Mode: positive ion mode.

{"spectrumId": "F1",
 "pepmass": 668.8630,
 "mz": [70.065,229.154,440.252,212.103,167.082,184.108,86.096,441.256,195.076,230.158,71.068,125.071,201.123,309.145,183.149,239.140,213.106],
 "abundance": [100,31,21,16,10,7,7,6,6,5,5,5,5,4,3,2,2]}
Small ions: 167.082 C8H11N2O2+, 86.096 C5H12N+, 70.065 C4H8N+. Eluted at 4.2 min.

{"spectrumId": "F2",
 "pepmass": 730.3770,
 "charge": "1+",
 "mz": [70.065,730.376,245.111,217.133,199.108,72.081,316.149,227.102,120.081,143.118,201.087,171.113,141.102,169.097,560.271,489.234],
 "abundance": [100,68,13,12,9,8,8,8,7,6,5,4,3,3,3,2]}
Likely formula C35H51N7O10 ([M+H]+, ion C35H52N7O10+). This scan alone may not settle the call. Estimated probability 0.87. Eluted at 4.2 min.
Structure candidates for C35H51N7O10 [M+H]+, most likely first: 12% CC(C)CC(NC(=O)CN)C(=O)NC(C)C(=O)N1CCCC1C(=O)NC(Cc1ccccc1)C(=O)N1CCCC1C(=O)NC(CCC(=O)O)C(=O)O (in silico); 88% other

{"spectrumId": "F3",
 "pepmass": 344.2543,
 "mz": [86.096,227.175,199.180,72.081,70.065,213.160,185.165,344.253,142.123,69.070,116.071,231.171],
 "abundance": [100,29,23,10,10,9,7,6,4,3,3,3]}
Peaks explained: 227.175 C12H23N2O2+, 199.180 C11H23N2O+, 86.096 C5H12N+, 72.081 C4H10N+. [M+H]+ of C17H33N3O4; a weak lead is Leu-Ile-Val, CCC(C)C(NC(=O)C(N)CC(C)C)C(=O)NC(C(=O)O)C(C)C or something close to it. Estimated probability 0.52. Eluted at 4.2 min.
Structure candidates for C17H33N3O4 [M+H]+, most likely first: 18% Ile-Ile-Val, CCC(C)C(N)C(=O)NC(C(=O)NC(C(=O)O)C(C)C)C(C)CC; 7% Leu-Ile-Val, CCC(C)C(NC(=O)C(N)CC(C)C)C(=O)NC(C(=O)O)C(C)C; 7% Ile-Leu-Val, CCC(C)C(N)C(=O)NC(CC(C)C)C(=O)NC(C(=O)O)C(C)C; 5% Leu-Leu-Val, CC(C)CC(N)C(=O)NC(CC(C)C)C(=O)NC(C(=O)O)C(C)C; 63% other

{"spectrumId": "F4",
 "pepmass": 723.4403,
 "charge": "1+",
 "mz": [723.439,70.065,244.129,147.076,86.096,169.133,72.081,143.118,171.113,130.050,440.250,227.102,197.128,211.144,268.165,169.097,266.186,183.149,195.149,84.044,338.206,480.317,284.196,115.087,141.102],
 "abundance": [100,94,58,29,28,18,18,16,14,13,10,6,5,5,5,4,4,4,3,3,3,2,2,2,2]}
Small ions: 169.133 C9H17N2O+, 147.076 C5H11N2O3+, 86.096 C5H12N+, 72.081 C4H10N+, 70.065 C4H8N+. Eluted at 4.3 min.

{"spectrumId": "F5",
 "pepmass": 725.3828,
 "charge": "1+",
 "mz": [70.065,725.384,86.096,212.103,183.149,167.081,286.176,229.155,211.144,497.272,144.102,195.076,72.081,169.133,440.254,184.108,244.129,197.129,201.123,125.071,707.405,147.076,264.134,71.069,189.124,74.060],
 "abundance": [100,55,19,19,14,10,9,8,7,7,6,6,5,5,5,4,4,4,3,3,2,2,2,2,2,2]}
Ion formula probably C32H53N8O11+. This scan alone may not settle the call. Estimated probability 0.77. Eluted at 4.2 min.

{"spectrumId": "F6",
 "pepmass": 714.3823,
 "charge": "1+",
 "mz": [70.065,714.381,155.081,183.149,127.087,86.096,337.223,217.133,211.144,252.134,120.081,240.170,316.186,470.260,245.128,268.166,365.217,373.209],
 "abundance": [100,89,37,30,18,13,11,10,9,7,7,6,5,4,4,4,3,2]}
Ion formula probably C35H52N7O9+. Another ion of the same compound would help confirm this. Estimated probability 0.88. Eluted at 4.3 min.

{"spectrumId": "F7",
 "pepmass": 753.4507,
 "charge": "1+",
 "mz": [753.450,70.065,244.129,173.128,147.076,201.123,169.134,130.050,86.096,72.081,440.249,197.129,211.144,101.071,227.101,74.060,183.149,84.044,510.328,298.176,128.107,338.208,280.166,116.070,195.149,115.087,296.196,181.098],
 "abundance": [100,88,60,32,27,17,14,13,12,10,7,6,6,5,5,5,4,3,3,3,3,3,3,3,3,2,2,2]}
Small ions: 173.128 C8H17N2O2+, 169.134 C9H17N2O+, 147.076 C5H11N2O3+, 130.050 C5H8NO3+, 70.065 C4H8N+. Eluted at 4.3 min.

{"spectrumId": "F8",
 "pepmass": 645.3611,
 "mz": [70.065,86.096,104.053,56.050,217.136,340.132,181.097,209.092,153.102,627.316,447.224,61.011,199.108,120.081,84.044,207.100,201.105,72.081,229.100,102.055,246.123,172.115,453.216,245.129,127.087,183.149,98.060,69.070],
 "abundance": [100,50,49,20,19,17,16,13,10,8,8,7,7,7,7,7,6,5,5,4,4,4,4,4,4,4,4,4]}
Small ions: 153.102 C8H13N2O+, 120.081 C8H10N+, 86.096 C5H12N+, 70.065 C4H8N+, 56.050 C3H6N+. Eluted at 4.2 min.

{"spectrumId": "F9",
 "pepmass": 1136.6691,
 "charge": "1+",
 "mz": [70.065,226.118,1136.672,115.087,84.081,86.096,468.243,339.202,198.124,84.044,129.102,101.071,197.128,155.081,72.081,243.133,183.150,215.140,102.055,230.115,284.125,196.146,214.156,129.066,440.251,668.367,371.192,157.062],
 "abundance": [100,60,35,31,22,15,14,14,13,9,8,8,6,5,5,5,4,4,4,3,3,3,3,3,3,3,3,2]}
Small ions: 115.087 C5H11N2O+, 86.096 C5H12N+, 84.081 C5H10N+, 84.044 C4H6NO+, 70.065 C4H8N+. Eluted at 4.2 min.

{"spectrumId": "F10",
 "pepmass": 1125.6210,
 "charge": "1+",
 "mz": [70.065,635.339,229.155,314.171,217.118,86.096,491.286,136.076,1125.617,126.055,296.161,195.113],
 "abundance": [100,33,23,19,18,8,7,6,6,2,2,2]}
Small ions: 136.076 C8H10NO+, 86.096 C5H12N+, 70.065 C4H8N+. Eluted at 4.2 min.

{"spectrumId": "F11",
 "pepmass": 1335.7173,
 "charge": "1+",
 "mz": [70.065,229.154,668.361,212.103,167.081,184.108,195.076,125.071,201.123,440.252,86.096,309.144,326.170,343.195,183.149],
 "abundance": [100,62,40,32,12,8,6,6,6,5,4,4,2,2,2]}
Likely formula C30H49N7O10 ([2M+H]+, ion C60H99N14O20+). Another ion of the same compound would help confirm this. Estimated probability 0.88. Eluted at 4.2 min.

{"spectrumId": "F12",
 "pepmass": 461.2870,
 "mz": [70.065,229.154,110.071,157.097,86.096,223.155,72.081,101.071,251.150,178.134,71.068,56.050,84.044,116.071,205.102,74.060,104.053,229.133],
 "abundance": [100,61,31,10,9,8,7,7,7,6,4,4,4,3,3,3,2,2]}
Ion formula probably C23H37N6O4+. Another ion of the same compound would help confirm this. Estimated probability 0.70. Eluted at 4.2 min.

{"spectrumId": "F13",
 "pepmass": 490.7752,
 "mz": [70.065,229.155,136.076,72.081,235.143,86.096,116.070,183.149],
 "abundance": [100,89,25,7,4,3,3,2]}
Small ions: 136.076 C8H10NO+, 72.081 C4H10N+, 70.065 C4H8N+. Eluted at 4.2 min.

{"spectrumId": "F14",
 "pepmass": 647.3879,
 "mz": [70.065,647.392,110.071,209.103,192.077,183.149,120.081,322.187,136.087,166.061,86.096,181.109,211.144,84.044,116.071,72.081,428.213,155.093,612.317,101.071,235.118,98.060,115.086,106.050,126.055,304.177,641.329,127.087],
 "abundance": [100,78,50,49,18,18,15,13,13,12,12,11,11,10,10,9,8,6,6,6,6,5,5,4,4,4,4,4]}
Small ions: 136.087 C7H10N3+, 120.081 C8H10N+, 110.071 C5H8N3+, 86.096 C5H12N+, 70.065 C4H8N+. Eluted at 4.2 min.

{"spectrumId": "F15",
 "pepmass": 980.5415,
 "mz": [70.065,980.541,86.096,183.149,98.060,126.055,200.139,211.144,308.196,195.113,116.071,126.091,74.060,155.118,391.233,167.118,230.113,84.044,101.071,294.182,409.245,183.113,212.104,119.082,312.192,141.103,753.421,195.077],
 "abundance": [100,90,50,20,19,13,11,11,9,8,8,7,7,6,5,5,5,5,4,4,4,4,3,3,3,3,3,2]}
Peaks explained: 200.139 C9H18N3O2+, 183.149 C10H19N2O+, 126.055 C6H8NO2+, 98.060 C5H8NO+, 86.096 C5H12N+, 70.065 C4H8N+. Ion formula probably C44H74N11O14+. Estimated probability 0.59. Eluted at 4.2 min.

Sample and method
Sample origin: Pseudomonas aeruginosa
Acquired on: Q Exactive
Sample metadata: material: culture; strain: isolate VVP39; extract: methanol; health: cystic fibrosis clinical isolate; medium: Lysogeny Broth (LB)
Project: P aeruginosa specialized metabolome
Keywords: cystic fibrosis, pseudomonas
Repository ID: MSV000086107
